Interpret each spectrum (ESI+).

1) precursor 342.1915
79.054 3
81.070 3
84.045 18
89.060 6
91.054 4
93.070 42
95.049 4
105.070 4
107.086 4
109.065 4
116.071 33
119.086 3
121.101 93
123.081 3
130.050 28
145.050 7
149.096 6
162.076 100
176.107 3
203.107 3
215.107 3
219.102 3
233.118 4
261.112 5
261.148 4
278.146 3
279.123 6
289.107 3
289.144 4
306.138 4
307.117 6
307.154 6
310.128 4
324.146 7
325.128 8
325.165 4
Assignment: Small ions: 162.076 C6H12NO4+, 149.096 C10H13O+, 145.050 C6H9O4+, 130.050 C5H8NO3+, 116.071 C5H10NO2+, 93.070 C7H9+, 89.060 C4H9O2+, 84.045 C4H6NO+. Commonly read as 84.045 (glutamate or glutamine fragment), though other structures fit. No formula scored well. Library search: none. RT = 313 s

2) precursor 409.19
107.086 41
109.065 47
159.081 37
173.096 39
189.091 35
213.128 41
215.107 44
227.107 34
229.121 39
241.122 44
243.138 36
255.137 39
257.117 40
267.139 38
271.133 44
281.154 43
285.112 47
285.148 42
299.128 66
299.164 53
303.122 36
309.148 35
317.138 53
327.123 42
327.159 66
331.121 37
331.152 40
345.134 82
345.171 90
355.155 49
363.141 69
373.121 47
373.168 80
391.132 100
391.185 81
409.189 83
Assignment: Reads as calcium adduct ion (CaC17H36NO5Cl+). RT = 319 s

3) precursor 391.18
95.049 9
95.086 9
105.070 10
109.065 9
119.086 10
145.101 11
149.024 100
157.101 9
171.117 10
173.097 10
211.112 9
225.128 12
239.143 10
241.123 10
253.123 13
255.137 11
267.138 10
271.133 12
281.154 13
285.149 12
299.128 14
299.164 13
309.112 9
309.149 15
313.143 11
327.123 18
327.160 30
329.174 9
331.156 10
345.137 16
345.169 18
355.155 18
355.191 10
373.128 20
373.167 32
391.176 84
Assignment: Small ions: 171.117 C13H15+, 119.086 C9H11+, 109.065 C7H9O+, 105.070 C8H9+, 95.086 C7H11+, 95.049 C6H7O+. No formula scored well. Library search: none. RT = 329 s

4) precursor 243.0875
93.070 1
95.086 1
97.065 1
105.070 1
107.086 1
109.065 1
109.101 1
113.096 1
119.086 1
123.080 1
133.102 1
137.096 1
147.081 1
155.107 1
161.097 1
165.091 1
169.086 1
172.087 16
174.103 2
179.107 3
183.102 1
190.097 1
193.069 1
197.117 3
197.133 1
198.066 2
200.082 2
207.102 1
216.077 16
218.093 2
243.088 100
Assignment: Small ions: 172.087 C10H10N3+, 165.091 C10H13O2+, 155.107 C9H15O2+, 123.080 C8H11O+, 97.065 C6H9O+. No formula scored well. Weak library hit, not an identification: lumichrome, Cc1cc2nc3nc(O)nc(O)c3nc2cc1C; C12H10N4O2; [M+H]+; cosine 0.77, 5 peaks. RT = 315 s

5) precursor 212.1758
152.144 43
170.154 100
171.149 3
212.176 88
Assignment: Small ions: 170.154 C10H20NO+, 152.144 C10H18N+. No formula scored well. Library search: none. RT = 329 s

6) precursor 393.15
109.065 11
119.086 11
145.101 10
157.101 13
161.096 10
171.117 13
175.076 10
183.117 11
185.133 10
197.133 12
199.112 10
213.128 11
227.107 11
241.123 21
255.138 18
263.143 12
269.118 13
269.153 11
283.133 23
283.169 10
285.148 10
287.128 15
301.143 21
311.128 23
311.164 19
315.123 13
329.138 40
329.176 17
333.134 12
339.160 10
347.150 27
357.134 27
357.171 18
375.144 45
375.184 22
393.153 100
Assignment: Reads as calcium adduct ion (CaC15H31NO6S+). RT = 323 s

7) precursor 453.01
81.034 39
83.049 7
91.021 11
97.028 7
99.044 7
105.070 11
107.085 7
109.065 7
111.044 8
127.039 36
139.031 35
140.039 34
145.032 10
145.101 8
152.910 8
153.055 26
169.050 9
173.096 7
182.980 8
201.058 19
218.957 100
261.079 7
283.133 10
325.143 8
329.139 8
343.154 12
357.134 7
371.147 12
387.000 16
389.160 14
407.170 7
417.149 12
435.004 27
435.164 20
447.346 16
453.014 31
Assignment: Small ions: 153.055 C8H9O3+, 127.039 C6H7O3+, 111.044 C6H7O2+, 109.065 C7H9O+, 107.085 C8H11+, 105.070 C8H9+, 99.044 C5H7O2+, 97.028 C5H5O2+, 83.049 C5H7O+, 81.034 C5H5O+. No formula scored well. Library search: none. RT = 323 s

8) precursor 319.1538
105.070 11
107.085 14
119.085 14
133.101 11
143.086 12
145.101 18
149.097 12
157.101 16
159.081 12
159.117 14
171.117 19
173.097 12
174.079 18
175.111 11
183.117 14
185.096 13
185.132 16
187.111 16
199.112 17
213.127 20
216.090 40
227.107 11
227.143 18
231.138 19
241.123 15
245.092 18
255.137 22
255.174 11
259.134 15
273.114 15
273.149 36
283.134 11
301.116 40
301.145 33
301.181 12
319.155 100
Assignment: Small ions: 171.117 C13H15+, 149.097 C10H13O+, 143.086 C11H11+, 119.085 C9H11+, 107.085 C8H11+, 105.070 C8H9+. No formula scored well. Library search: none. RT = 328 s

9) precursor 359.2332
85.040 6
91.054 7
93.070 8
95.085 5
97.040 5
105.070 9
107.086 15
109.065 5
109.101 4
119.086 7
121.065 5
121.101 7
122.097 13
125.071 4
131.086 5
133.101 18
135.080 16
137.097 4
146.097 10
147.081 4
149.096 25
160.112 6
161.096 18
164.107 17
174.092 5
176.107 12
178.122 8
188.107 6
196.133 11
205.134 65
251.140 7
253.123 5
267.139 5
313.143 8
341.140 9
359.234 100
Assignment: Small ions: 164.107 C10H14NO+, 160.112 C11H14N+, 149.096 C10H13O+, 146.097 C10H12N+, 137.097 C9H13O+, 135.080 C9H11O+, 131.086 C10H11+, 125.071 C6H9N2O+, 122.097 C8H12N+, 121.065 C8H9O+, 119.086 C9H11+, 109.101 C8H13+, 109.065 C7H9O+, 107.086 C8H11+, 105.070 C8H9+, 97.040 C4H5N2O+, 95.085 C7H11+, 93.070 C7H9+, 91.054 C7H7+, 85.040 C3H5N2O+. No formula scored well. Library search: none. RT = 328 s

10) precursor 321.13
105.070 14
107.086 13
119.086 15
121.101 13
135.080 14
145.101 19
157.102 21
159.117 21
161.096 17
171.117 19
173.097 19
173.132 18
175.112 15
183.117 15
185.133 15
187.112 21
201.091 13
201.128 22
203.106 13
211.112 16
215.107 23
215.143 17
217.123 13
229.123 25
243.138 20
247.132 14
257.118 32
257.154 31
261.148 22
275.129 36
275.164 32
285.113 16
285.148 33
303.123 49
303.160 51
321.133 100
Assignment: Small ions: 171.117 C13H15+, 119.086 C9H11+, 107.086 C8H11+, 105.070 C8H9+. No formula scored well. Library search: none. RT = 318 s

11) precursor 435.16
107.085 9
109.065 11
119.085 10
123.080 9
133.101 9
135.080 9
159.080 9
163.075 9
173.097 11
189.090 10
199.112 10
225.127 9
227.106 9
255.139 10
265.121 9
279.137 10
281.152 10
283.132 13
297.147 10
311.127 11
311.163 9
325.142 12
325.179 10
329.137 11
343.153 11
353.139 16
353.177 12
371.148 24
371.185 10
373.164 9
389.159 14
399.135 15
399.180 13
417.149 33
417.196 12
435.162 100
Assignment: Reads as calcium adduct ion (CaC17H33NO7S+). RT = 321 s

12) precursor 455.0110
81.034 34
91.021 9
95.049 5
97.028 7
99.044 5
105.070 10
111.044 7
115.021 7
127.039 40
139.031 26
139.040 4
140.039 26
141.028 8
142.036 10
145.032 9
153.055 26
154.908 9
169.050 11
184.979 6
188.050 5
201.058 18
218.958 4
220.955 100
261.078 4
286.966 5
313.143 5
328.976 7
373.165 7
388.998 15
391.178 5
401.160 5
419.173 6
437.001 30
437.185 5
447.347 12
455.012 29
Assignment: Small ions: 153.055 C8H9O3+, 127.039 C6H7O3+, 111.044 C6H7O2+, 105.070 C8H9+, 97.028 C5H5O2+, 81.034 C5H5O+. No formula scored well. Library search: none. RT = 323 s

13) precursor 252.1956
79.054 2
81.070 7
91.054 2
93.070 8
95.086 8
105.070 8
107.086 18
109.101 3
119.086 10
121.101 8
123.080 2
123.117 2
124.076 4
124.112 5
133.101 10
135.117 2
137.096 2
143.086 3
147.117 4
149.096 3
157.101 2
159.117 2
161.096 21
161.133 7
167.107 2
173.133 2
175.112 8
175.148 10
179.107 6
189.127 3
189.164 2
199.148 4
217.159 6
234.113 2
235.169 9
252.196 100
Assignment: Small ions: 161.133 C12H17+, 149.096 C10H13O+, 147.117 C11H15+, 137.096 C9H13O+, 135.117 C10H15+, 124.112 C8H14N+, 124.076 C7H10NO+, 123.117 C9H15+, 123.080 C8H11O+, 119.086 C9H11+, 109.101 C8H13+, 107.086 C8H11+, 105.070 C8H9+, 95.086 C7H11+, 93.070 C7H9+, 91.054 C7H7+, 81.070 C6H9+, 79.054 C6H7+. No formula scored well. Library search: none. RT = 316 s

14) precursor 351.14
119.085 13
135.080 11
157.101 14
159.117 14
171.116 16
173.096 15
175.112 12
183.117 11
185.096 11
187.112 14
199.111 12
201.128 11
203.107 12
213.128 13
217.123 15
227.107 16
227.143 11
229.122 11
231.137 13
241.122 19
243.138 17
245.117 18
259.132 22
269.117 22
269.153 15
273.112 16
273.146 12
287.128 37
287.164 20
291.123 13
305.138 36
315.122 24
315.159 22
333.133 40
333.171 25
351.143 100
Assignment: Reads as calcium adduct ion (CaC18H28O2Cl+). RT = 316 s

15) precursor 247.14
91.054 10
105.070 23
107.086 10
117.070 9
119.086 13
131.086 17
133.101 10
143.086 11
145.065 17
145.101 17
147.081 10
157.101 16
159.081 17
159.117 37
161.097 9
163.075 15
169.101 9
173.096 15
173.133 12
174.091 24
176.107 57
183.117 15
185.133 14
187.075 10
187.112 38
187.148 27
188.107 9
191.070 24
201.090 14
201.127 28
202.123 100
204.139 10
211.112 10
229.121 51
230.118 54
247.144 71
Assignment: Small ions: 173.133 C13H17+, 119.086 C9H11+, 107.086 C8H11+, 105.070 C8H9+, 91.054 C7H7+. No formula scored well. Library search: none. RT = 329 s

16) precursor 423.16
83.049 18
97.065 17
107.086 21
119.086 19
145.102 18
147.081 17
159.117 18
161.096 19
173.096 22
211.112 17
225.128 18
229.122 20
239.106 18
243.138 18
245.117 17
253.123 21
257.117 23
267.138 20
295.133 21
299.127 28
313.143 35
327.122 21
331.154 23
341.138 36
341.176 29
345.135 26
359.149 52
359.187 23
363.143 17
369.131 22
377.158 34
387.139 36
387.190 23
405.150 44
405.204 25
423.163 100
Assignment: Reads as metal adduct ion. RT = 327 s

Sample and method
Source given for the study: environmental samples
Mass spectrometer: Q Exactive
Latitude and longitude as deposited: 34.85 N, 121.53 W
Method: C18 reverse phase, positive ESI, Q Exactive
Material: seawater dissolved organic matter
Extract: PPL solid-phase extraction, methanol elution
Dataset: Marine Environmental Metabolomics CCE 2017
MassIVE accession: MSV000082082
